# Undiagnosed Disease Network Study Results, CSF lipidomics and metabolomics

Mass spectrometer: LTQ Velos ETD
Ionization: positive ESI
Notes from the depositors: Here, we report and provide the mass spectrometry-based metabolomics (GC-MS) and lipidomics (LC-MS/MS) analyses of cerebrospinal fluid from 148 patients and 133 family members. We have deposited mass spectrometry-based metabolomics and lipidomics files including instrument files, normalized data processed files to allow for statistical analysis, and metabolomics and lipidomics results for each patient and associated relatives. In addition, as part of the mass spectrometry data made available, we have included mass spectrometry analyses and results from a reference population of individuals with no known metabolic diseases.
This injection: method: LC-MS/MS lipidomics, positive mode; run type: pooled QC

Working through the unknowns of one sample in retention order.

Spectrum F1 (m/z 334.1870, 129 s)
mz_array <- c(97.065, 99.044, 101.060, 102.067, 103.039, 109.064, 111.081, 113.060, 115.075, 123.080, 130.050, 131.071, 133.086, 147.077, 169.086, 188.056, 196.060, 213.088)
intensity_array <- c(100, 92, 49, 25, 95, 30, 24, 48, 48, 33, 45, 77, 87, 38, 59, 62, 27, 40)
label <- c("C6H9O+", "C5H7O2+", "C5H9O2+", NA, "C4H7O3+", "C7H9O+", "C7H11O+", "C6H9O2+", "C6H11O2+", "C8H11O+", NA, "C6H11O3+", "C6H13O3+", NA, "C9H13O3+", "C7H10NO5+", NA, NA)
-> Ion formula C15H28NO7+; adduct and structure open. A better scan would help confirm this. Estimated probability 0.94.

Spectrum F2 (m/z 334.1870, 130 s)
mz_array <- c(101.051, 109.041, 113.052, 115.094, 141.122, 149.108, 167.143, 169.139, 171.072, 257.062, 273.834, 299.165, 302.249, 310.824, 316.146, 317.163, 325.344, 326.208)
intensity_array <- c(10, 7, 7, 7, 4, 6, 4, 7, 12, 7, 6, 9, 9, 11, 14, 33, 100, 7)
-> Ion formula C15H28NO7+; adduct and structure open. A better scan would help confirm this. Some main peaks are unassigned, so the spectrum may be mixed.

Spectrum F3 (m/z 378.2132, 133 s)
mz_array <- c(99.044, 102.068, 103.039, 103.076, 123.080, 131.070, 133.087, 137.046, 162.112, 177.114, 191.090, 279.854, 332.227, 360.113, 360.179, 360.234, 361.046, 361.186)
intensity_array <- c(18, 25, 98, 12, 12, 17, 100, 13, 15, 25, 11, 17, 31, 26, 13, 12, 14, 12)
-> Losses from the precursor: NH3 to 361.186. Fragments with one fitting formula: 103.039 C4H7O3+.

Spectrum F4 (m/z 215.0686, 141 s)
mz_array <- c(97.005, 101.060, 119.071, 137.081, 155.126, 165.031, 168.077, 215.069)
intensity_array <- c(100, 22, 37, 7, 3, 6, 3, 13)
label <- c("CH6O3P+", "C5H9O2+", "C5H11O3+", NA, NA, "C5H10O4P+", NA, "C6H16O6P+ (precursor)")
-> Best ion formula, uncertain: C6H16O6P+. Class: Organic phosphonic acids and derivatives. Estimated probability 0.68.

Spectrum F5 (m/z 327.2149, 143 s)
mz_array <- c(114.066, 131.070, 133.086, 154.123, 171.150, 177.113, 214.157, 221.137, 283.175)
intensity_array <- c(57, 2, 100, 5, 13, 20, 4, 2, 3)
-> Unassigned.

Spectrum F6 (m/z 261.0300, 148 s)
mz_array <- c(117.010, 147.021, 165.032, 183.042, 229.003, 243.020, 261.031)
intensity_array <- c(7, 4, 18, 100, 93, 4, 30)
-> Likely metal adduct ion. Estimated probability 0.72.

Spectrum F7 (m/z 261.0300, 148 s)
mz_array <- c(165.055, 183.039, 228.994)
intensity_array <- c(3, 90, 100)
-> Likely metal adduct ion. A better scan would help confirm this. Estimated probability 0.71.

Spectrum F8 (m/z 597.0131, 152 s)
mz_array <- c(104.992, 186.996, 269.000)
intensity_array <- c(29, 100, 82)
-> Probably not a sample metabolite as such: salt cluster ion, C14H21O14Na8+. Estimated probability 0.94.

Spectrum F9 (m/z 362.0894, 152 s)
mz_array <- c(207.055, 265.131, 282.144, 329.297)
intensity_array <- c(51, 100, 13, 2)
label <- c(NA, "C11H21O7+", NA, NA)
-> Likely topiramate, CC1(C)OC2COC3(COS(N)(=O)=O)OC(C)(C)OC3C2O1 or a close isomer (C12H21NO8S, [M+Na]+). Class: Dioxolopyrans. A better scan would help confirm this. Estimated probability 0.87.
Ranked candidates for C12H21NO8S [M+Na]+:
  0.87 topiramate, CC1(C)OC2COC3(COS(N)(=O)=O)OC(C)(C)OC3C2O1
  0.13 something else

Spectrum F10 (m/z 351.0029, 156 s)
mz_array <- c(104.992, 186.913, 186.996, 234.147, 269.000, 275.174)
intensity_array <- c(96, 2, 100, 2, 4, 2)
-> Probably not a sample metabolite as such: salt cluster ion, C8H12O8Na5+. Estimated probability 0.97.

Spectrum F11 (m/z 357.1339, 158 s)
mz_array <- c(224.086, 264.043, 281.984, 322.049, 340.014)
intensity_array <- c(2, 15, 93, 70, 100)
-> Ion formula C12H25N2O8S+; adduct and structure open. A better scan would help confirm this. Some main peaks are unassigned, so the spectrum may be mixed.

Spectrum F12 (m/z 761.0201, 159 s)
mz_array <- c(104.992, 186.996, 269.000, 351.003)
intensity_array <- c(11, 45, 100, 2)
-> Probably not a sample metabolite as such: salt cluster ion, C18H27O18Na10+. Estimated probability 0.85.

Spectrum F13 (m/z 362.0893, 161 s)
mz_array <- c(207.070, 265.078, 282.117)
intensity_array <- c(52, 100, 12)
label <- c("C8H15O4S+", NA, "C10H20NO8+")
-> Likely topiramate, CC1(C)OC2COC3(COS(N)(=O)=O)OC(C)(C)OC3C2O1 or a close isomer (C12H21NO8S, [M+Na]+). Class: Dioxolopyrans. A better scan would help confirm this. Estimated probability 0.87.
Ranked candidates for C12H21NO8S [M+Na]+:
  0.87 topiramate, CC1(C)OC2COC3(COS(N)(=O)=O)OC(C)(C)OC3C2O1
  0.13 something else

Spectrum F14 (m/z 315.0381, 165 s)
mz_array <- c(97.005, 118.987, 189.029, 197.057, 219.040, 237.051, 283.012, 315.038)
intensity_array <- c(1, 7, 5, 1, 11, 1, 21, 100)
label <- c(NA, "CH5NaO3P+", "C5H11NaO4P+", NA, "C6H13NaO5P+", NA, "C6H14NaO7P2+", "C7H18NaO8P2+ (precursor)")
-> Ion C7H18NaO8P2+, likely [M+Na]+ of C7H18O8P2; structure open. Estimated probability 0.84.
Ranked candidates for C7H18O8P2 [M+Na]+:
  0.36 CP(=O)(O)OCC(CO)(CO)COP(C)(=O)O
  0.03 COP(O)OCC(CO)(CO)COP(O)OC (in silico)
  0.61 something else

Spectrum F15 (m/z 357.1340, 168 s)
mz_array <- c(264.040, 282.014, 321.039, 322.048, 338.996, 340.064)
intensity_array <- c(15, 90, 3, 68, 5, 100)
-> Ion formula C12H25N2O8S+; adduct and structure open. A better scan would help confirm this. Some main peaks are unassigned, so the spectrum may be mixed.

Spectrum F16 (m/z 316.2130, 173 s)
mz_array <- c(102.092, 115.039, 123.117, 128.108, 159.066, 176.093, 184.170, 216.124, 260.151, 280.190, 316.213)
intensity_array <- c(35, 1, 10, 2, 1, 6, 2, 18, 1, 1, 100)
label <- c("C5H12NO+", NA, "C9H15+", "C7H14NO+", NA, "C7H14NO4+", "C11H22NO+", "C10H18NO4+", NA, NA, "C16H30NO5+ (precursor)")
-> Tentatively COC(=O)CCC(=O)OCCN1C(C)(C)CC(O)CC1(C)C (C16H29NO5, [M+H]+). Class: Fatty Acyls. Estimated probability 0.61.
Ranked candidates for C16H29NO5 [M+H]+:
  0.61 COC(=O)CCC(=O)OCCN1C(C)(C)CC(O)CC1(C)C
  0.07 C=C(CC(=O)OC)OOCCN1C(C)(C)CC(O)CC1(C)C
  0.05 COC(=O)CCC(=O)OCCN1C(C)(C)CCC(O)C1(C)C
  0.27 something else

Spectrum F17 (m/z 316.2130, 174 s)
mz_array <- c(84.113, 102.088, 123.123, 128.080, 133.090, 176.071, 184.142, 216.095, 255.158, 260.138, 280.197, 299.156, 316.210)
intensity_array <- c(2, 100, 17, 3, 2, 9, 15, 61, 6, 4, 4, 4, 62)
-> Best ion formula, uncertain: C16H30NO5+. A better scan would help confirm this.

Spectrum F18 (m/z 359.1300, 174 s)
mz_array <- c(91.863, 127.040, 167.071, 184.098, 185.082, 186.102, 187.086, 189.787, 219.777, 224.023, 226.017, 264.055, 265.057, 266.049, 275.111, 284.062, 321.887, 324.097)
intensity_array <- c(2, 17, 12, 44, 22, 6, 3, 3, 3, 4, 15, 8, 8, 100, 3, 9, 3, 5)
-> Best ion formula, uncertain: C12H25N2O8S+. What was isolated is the M+2 isotope of that ion. Estimated probability 0.62.

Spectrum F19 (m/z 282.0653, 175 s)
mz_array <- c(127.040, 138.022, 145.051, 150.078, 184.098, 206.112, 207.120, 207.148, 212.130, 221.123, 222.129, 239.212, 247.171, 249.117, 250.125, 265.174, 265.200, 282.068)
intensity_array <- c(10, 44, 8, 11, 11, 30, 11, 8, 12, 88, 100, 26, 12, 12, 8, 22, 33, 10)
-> Best ion formula, uncertain: C9H16NO7S+. Another ion of the same compound would help confirm this.

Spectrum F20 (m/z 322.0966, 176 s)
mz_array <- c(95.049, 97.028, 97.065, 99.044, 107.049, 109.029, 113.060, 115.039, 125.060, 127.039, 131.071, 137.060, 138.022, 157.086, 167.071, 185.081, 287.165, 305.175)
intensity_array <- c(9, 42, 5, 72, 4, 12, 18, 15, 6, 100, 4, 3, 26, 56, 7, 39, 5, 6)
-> Tentative formulas, best first: C12H20NO7S+ 0.45. Fragments with one fitting formula: 115.039 C5H7O3+.

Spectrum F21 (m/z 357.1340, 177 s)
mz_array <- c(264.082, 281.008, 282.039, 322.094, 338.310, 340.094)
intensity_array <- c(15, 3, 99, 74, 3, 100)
label <- c(NA, NA, NA, "C12H20NO7S+", NA, NA)
-> Ion formula C12H25N2O8S+; adduct and structure open. Class: Dioxolopyrans. A better scan would help confirm this. Estimated probability 0.98.

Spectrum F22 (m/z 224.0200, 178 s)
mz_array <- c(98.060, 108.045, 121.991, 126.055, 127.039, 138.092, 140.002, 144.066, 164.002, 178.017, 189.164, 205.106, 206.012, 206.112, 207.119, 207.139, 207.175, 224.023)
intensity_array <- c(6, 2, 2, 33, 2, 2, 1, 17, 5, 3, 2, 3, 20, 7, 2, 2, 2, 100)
label <- c("C5H8NO+", "C6H6NO+", "C2H4NO3S+", "C6H8NO2+", "C6H7O3+", NA, "C2H6NO4S+", "C6H10NO3+", "C4H6NO4S+", "C5H8NO4S+", NA, NA, "C6H8NO5S+", NA, NA, NA, NA, "C6H10NO6S+ (precursor)")
-> Ion C6H10NO6S+, likely [M+H]+ of C6H9NO6S; structure open. Estimated probability 0.74.

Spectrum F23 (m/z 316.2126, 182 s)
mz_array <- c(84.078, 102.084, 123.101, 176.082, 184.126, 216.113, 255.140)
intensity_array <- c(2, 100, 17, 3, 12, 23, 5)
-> Ion formula C16H30NO5+; adduct and structure open. A better scan would help confirm this. Some main peaks are unassigned, so the spectrum may be mixed.

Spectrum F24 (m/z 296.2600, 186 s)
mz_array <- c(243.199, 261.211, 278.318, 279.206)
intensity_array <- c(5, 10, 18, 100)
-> Ion formula C18H34NO2+; adduct and structure open. A better scan would help confirm this. Some main peaks are unassigned, so the spectrum may be mixed.

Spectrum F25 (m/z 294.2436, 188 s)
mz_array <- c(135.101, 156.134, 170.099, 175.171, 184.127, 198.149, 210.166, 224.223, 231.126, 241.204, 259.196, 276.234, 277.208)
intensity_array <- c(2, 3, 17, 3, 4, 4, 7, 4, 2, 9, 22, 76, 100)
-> Ion formula C18H32NO2+; adduct and structure open. A better scan would help confirm this. Some main peaks are unassigned, so the spectrum may be mixed.
